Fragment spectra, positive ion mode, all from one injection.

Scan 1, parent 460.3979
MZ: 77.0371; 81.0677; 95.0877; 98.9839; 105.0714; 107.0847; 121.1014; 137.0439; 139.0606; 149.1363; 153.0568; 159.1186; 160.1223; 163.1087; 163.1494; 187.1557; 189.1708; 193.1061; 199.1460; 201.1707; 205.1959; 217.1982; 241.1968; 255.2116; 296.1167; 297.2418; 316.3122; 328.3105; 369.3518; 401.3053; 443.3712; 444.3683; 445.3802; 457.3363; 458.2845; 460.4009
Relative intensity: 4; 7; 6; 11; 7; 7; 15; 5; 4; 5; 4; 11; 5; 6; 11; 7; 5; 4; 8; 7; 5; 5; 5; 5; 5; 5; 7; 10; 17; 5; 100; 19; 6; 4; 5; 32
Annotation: Small ions: 163.1494 C12H19+, 163.1087 C6H15N2O3+, 159.1186 C12H15+, 121.1014 C9H13+, 105.0714 C8H9+. No confident formula. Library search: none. It comes off at 12.0 min.

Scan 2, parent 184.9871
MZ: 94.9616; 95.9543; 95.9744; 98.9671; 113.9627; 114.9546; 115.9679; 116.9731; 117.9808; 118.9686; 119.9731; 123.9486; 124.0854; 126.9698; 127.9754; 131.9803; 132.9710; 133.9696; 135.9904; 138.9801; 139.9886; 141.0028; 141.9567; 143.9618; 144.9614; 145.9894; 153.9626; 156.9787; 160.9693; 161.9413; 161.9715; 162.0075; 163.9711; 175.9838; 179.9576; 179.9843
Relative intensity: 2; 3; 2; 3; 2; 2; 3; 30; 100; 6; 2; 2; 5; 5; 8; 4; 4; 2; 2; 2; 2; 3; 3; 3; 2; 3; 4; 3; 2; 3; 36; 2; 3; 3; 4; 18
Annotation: Reads as inorganic or metal-containing ion. It comes off at 12.8 min.

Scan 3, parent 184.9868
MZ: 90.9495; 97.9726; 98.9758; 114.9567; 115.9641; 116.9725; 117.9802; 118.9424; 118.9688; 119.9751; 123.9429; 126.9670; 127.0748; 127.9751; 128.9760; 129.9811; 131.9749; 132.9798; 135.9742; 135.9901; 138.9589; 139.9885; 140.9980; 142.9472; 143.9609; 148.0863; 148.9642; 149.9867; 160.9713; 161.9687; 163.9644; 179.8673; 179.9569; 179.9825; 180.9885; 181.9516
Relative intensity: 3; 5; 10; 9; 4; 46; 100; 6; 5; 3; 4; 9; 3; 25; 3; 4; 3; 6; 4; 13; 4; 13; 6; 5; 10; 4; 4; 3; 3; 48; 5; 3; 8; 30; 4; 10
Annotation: Reads as inorganic or metal-containing ion. It comes off at 12.8 min.

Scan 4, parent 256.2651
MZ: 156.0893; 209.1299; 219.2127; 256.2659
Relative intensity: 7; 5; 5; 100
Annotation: Best ion formula, uncertain: C16H34NO+. A better scan would help confirm this. It comes off at 12.0 min.

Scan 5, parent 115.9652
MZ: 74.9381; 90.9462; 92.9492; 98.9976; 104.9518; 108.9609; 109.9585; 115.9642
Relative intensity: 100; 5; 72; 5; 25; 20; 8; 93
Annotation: Reads as inorganic or metal-containing ion. It comes off at 12.8 min.

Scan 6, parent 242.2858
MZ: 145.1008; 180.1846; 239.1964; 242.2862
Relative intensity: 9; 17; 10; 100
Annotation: Best ion formula, uncertain: C16H36N+. A better scan would help confirm this. It comes off at 11.8 min.

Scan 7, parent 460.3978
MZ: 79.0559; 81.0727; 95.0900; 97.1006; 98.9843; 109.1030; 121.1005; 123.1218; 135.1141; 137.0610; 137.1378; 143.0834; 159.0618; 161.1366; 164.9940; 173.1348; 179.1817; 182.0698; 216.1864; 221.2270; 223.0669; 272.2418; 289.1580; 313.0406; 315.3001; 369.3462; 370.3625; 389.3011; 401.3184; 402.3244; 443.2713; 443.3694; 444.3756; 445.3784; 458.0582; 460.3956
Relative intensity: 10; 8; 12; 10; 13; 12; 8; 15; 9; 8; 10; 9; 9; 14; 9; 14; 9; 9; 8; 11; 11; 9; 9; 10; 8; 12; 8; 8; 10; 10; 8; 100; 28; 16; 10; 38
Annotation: Small ions: 173.1348 C13H17+. No confident formula. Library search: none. It comes off at 12.0 min.

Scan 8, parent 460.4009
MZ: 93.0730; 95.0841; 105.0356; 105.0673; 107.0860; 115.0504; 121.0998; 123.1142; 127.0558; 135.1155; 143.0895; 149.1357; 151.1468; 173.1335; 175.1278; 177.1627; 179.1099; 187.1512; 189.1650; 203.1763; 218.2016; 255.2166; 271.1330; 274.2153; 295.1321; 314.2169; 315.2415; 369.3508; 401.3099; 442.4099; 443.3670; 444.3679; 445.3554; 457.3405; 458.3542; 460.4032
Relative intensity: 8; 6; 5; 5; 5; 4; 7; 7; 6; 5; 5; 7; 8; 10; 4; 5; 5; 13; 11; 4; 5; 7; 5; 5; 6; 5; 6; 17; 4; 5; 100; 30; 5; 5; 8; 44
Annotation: Small ions: 173.1335 C13H17+, 127.0558 C10H7+. No confident formula. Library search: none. It comes off at 12.0 min.

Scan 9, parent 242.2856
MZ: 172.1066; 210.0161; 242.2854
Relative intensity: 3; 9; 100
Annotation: Best ion formula, uncertain: C16H36N+. A better scan would help confirm this. It comes off at 12.1 min.

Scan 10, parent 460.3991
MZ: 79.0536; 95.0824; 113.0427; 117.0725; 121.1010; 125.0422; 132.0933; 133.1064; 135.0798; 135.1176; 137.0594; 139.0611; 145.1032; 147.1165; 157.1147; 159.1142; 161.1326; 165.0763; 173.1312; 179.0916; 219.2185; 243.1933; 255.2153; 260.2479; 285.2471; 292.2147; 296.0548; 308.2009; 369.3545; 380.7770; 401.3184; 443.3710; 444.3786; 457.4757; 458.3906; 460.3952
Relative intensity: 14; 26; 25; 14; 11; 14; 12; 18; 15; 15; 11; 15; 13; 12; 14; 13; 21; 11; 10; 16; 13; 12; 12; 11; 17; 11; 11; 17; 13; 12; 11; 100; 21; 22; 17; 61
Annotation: Small ions: 145.1032 C11H13+, 135.1176 C10H15+. No confident formula. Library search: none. It comes off at 11.9 min.

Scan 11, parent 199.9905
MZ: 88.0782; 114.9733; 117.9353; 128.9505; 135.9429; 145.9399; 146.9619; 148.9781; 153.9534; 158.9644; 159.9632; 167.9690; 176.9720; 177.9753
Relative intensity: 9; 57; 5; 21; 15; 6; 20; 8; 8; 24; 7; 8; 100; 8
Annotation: Reads as inorganic or metal-containing ion. It comes off at 12.7 min.

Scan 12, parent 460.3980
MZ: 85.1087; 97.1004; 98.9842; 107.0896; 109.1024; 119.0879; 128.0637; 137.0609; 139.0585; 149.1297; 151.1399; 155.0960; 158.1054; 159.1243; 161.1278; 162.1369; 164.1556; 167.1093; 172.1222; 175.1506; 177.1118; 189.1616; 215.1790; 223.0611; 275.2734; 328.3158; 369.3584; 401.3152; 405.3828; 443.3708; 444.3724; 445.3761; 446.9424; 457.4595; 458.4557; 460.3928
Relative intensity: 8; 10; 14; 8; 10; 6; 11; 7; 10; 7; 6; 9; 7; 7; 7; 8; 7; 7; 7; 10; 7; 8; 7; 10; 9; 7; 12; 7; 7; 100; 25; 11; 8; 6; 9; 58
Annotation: Small ions: 159.1243 C6H15N4O+, 109.1024 C8H13+. No confident formula. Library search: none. It comes off at 11.9 min.

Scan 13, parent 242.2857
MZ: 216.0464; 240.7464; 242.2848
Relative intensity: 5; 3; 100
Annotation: Best ion formula, uncertain: C16H36N+. A better scan would help confirm this. It comes off at 11.9 min.

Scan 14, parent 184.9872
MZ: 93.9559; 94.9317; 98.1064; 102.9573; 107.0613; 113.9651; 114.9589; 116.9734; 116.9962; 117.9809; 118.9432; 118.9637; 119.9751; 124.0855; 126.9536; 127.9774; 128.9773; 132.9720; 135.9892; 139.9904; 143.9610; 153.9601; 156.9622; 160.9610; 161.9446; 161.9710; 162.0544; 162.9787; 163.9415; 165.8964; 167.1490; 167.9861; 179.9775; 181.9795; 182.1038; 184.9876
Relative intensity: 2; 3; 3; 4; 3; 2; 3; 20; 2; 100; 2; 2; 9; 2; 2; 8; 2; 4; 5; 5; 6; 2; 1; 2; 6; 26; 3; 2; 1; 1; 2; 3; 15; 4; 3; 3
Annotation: Reads as inorganic or metal-containing ion. It comes off at 12.8 min.

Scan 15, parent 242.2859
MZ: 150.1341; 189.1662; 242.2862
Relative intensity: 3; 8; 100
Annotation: Best ion formula, uncertain: C16H36N+. A better scan would help confirm this. It comes off at 11.8 min.

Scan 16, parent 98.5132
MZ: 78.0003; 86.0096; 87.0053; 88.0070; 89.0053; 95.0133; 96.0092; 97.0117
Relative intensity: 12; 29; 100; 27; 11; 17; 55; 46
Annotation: No confident formula. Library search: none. It comes off at 12.8 min.

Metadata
Organism: Homo sapiens
Acquired on: maXis
Material: feces (swab extract)
Extract: 90% ethanol
Method: RP C18 LC-MS/MS positive, maXis qTOF
Title: AMG 500 antibiotics 09222016
